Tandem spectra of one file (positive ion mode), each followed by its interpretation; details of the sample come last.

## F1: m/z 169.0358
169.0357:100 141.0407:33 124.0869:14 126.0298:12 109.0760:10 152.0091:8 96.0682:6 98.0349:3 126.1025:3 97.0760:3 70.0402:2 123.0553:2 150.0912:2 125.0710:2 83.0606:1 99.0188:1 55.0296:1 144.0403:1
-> Losses from the precursor: NH3 to 152.0091, CO to 141.0407, HNCO to 126.0298. Fragment formulas: 141.0407 C4H5N4O2+, 126.0298 C4H4N3O2+. [M+H]+ of C5H4N4O3, probably Uric acid, O=c1[nH]c(=O)c2[nH]c(O)nc2[nH]1. Class: Imidazopyrimidines. Confidence 0.87. Observed at 0.4 min.
Chance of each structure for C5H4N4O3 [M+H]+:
  Uric acid, O=c1[nH]c(=O)c2[nH]c(O)nc2[nH]1 (87%)
  2,4-dihydro-1H-pyrazolo[4,3-d]pyrimidine-3,5,7-trione, O=c1[nH]c(=O)c2[nH][nH]c(=O)c2[nH]1 (4%)
  something else (9%)

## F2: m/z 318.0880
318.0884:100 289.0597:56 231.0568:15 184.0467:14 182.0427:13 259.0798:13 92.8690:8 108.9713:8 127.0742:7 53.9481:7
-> Candidate ion formulas, none certain: C16H14F2N3S+ 0.62. The first would be C16H13F2N3S as [M+H]+. If C16H14F2N3S+: main product ions: 289.0597 C15H11F2N2S+, 182.0427 C9H9FNS+. Observed at 0.6 min.

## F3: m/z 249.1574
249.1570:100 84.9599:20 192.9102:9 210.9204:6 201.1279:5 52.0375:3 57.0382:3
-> Ion formula C12H22N2NaO2+; adduct and structure open. This ion alone may not settle the call. Observed at 1.2 min.

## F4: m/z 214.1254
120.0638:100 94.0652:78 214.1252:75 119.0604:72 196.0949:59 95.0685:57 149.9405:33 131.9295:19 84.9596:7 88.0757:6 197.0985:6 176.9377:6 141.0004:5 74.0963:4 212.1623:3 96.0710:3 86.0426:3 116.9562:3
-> Small ions: 94.0652 C6H8N+, 88.0757 C4H10NO+. Observed at 2.6 min.

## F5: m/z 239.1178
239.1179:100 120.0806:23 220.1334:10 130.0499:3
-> Ion C15H15N2O+, likely [M+H]+ of C15H14N2O; structure open. Confidence 0.89. Observed at 2.7 min.

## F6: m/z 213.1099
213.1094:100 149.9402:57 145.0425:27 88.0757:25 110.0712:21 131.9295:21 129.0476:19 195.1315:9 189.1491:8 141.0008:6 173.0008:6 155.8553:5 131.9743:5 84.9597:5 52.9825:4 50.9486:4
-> Reads as inorganic or metal-containing ion. This scan alone may not settle the call. Confidence 0.78. Observed at 3.3 min.

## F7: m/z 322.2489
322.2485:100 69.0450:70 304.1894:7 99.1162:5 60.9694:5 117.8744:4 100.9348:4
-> Fragments: 99.1162 C7H15+, 69.0450 C3H5N2+. Tentative composition C18H32N3O2+. Confidence 0.69. Observed at 3.4 min.

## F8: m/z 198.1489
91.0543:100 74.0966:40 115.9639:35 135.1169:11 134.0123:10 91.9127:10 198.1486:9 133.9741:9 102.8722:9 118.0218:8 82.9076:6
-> Ion formula C11H20NO2+; adduct and structure open. This scan alone may not settle the call. Confidence 0.94. Observed at 3.5 min.

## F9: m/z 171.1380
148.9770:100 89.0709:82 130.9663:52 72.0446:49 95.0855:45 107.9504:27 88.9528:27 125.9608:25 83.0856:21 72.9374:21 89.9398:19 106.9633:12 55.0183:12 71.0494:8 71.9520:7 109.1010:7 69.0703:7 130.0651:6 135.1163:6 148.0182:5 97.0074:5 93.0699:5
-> Ion formula C10H19O2+; adduct and structure open. This scan alone may not settle the call. Much of the strong signal is not assigned to this ion. Observed at 3.7 min.

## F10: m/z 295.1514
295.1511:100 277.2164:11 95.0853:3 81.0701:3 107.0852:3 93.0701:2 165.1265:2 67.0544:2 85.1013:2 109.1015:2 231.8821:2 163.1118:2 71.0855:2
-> Small ions: 109.1015 C8H13+, 107.0852 C8H11+, 95.0853 C7H11+, 93.0701 C7H9+, 85.1013 C6H13+, 81.0701 C6H9+, 71.0855 C5H11+, 67.0544 C5H7+. Observed at 5.1 min.

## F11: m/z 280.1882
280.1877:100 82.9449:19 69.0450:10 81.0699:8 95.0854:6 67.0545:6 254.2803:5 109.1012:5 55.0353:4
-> Ion formula C14H27NNaO3+; adduct and structure open. This ion alone may not settle the call. Observed at 5.1 min.

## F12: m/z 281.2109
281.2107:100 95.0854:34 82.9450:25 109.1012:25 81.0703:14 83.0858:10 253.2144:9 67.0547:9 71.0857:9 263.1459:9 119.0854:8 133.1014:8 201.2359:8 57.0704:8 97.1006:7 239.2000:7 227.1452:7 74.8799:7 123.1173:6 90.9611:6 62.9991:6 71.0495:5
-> Losses from the precursor: C2H2O to 239.2000. Assigned ions: 109.1012 C8H13+, 95.0854 C7H11+. Tentative composition C17H29O3+. Confidence 0.84. Observed at 5.4 min.
Chance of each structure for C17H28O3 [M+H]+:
  CCC1(CCC2C(C)=CCCC2(C)C)OC1C(=O)OC (13%)
  Streptoone B, CC(=O)C(C)CC(C)C=CCCC=C(C)CCC(=O)O (4%)
  something else (83%)

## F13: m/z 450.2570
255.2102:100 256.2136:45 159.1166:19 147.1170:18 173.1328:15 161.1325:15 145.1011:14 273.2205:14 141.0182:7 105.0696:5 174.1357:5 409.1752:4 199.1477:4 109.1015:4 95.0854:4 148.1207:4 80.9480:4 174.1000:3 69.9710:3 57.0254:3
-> Tentative composition C25H37O7+. What was isolated is the M+1 isotope of that ion. Confidence 0.81. Observed at 5.4 min.

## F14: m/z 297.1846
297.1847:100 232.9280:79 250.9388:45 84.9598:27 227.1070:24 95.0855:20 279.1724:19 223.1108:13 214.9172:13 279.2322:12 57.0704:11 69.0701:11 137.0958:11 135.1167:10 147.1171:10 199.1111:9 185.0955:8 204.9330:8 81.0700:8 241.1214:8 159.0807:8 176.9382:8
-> Losses from the precursor: C4H8 to 241.1214. Tentative composition C20H25O2+. This scan alone may not settle the call. Observed at 5.8 min.

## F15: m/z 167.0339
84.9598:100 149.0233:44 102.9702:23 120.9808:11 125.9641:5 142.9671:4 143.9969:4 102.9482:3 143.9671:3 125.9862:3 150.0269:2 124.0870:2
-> Losses from the precursor: H2O to 149.0233. Ion C8H7O4+, likely [M+H]+ of C8H6O4; structure open. Much of the strong signal is not assigned to this ion. Observed at 6.1 min.

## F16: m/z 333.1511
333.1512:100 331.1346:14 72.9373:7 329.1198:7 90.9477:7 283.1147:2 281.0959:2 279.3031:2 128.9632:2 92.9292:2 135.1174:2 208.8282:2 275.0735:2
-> Probably not a sample metabolite as such: iron adduct ion, FeC18H29O2+. Confidence 0.58. Observed at 7.5 min.

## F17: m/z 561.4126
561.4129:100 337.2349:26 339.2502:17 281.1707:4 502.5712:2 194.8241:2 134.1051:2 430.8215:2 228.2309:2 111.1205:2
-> Tentative composition C32H58NaO6+. This scan alone may not settle the call. Confidence 0.74. Observed at 8.2 min.

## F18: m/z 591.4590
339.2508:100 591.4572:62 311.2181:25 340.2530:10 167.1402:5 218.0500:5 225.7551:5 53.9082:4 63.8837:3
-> Fragments: 339.2508 C18H36NaO4+, 311.2181 C16H32NaO4+, 167.1402 C9H20NaO+. Tentative composition C34H64NaO6+. Confidence 0.61. Observed at 8.9 min.

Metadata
Organism or sample type: Homo sapiens
MS platform: Q Exactive
Preparation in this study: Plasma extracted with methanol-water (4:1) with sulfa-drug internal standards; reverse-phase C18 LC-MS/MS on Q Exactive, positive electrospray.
Sample: material: blood plasma; sampling clock time: 23:15; extract: methanol-water (4:1); time: Visit1; clinical group: sleep deprivation; method: C18 positive mode Q Exactive
Project: ONR Primary - Human-Plasma
